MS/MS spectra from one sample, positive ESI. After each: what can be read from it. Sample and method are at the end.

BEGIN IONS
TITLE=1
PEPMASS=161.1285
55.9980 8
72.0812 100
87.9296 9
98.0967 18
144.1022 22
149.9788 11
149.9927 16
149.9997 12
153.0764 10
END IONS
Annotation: Formula candidates: C7H17N2O2+ (score 0.83, explains 49%). If right, neutral C7H16N2O2, [M+H]+. Assuming C7H17N2O2+: main product ions: 144.1022 C7H14NO2+, 98.0967 C6H12N+, 72.0812 C4H10N+. The spectrum may be mixed. tR 8.3 min. Energy setting: 35.

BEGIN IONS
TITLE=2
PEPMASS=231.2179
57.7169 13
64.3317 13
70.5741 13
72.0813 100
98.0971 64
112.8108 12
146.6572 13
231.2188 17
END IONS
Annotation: C11H27N4O+; most likely C11H26N4O as [M+H]+. No structure assigned. (p = 0.97). tR 11.4 min. Energy setting: 35.
Peaks:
- 231.2188 C11H27N4O+ (precursor)
- 98.0971 C6H12N+
- 72.0813 C4H10N+

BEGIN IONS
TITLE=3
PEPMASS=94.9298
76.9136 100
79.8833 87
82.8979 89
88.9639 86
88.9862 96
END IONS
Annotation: Likely inorganic or metal-containing ion. (p = 0.65). tR 11.9 min. Energy setting: 35.

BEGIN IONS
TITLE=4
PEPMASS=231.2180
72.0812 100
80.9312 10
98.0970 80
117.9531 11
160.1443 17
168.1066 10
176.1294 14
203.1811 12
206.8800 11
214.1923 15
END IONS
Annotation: C11H27N4O+; most likely C11H26N4O as [M+H]+. No structure assigned. This scan alone may not settle the call. (p = 0.79). tR 12.3 min. Energy setting: 35.
Peaks:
- 214.1923 C11H24N3O+ (NH3 lost)
- 160.1443 C7H18N3O+ (C4H9N lost)
- 98.0970 C6H12N+
- 72.0812 C4H10N+

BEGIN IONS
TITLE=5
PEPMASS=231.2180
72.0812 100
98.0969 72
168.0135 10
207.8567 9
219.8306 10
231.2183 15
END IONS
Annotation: C11H27N4O+; most likely C11H26N4O as [M+H]+. No structure assigned. This scan alone may not settle the call. (p = 0.91). tR 13.5 min. Energy setting: 35.
Peaks:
- 231.2183 C11H27N4O+ (precursor)
- 98.0969 C6H12N+
- 72.0812 C4H10N+

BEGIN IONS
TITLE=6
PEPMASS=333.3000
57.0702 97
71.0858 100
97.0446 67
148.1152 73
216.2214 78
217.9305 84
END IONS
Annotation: Best ion formula, uncertain: C19H41O4+. Some main peaks are unassigned, so the spectrum may be mixed. tR 13.8 min. Energy setting: 35.

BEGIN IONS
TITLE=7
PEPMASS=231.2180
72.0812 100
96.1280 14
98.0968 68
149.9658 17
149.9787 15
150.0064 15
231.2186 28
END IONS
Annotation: Formula candidates: C11H27N4O+ (score 0.27, explains 54%). tR 15.2 min. Energy setting: 35.

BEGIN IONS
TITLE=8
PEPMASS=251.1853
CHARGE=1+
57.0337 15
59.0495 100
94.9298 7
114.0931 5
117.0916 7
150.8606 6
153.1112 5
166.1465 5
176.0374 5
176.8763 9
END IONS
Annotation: Tentatively Tetrapropylene glycol, CC(O)COC(C)COC(C)COC(C)CO (C12H26O5, [M+H]+). This scan alone may not settle the call. (p = 0.59). tR 16.4 min. Energy setting: 35.
Peaks:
- 117.0916 C6H13O2+
- 59.0495 C3H7O+
- 57.0337 C3H5O+
Possible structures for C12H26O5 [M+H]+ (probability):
- Tetrapropylene glycol, CC(O)COC(C)COC(C)COC(C)CO, p=0.59
- CC(O)COC(C)COCC(C)OCC(C)O, p=0.03
- something else, p=0.38

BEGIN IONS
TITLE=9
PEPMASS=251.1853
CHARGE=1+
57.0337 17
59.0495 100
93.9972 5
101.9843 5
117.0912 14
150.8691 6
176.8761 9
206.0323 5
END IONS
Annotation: Tentatively Tetrapropylene glycol, CC(O)COC(C)COC(C)COC(C)CO (C12H26O5, [M+H]+). Likely class: Organooxygen compounds. (p = 0.53). tR 17.5 min. Energy setting: 35.
Peaks:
- 117.0912 C6H13O2+
- 59.0495 C3H7O+
- 57.0337 C3H5O+
Possible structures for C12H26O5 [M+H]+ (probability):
- Tetrapropylene glycol, CC(O)COC(C)COC(C)COC(C)CO, p=0.53
- CC(O)COC(C)COCC(C)OCC(C)O, p=0.06
- 1-[2-[2-(2-hydroxypropoxy)propoxy]propoxy]propan-2-ol, CC(O)COCC(C)OCC(C)OCC(C)O, p=0.05
- CC(O)COCC(C)OC(C)COCC(C)O, p=0.05
- 3-[3-[3-(3-hydroxypropoxy)propoxy]propoxy]propan-1-ol, OCCCOCCCOCCCOCCCO, p=0.05
- something else, p=0.26

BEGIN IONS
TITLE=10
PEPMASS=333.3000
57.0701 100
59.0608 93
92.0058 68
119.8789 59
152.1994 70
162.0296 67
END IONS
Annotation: Best ion formula, uncertain: C19H41O4+. This scan alone may not settle the call. Some main peaks are unassigned, so the spectrum may be mixed. tR 17.7 min. Energy setting: 35.

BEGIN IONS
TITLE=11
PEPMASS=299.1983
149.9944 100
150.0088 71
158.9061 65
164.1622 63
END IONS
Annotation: Composition C15H32KO3+; not identified further. Another ion of the same compound would help confirm this. Some main peaks are unassigned, so the spectrum may be mixed. tR 18.5 min. Energy setting: 35.

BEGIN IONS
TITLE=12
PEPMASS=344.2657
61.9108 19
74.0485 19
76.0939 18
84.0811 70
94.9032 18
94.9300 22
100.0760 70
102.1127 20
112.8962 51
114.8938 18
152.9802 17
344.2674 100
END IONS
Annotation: No annotation. tR 20.3 min. Energy setting: 35.

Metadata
Source: Vibrio cholerae
Acquired on: Thermo Fusion Orbitrap
This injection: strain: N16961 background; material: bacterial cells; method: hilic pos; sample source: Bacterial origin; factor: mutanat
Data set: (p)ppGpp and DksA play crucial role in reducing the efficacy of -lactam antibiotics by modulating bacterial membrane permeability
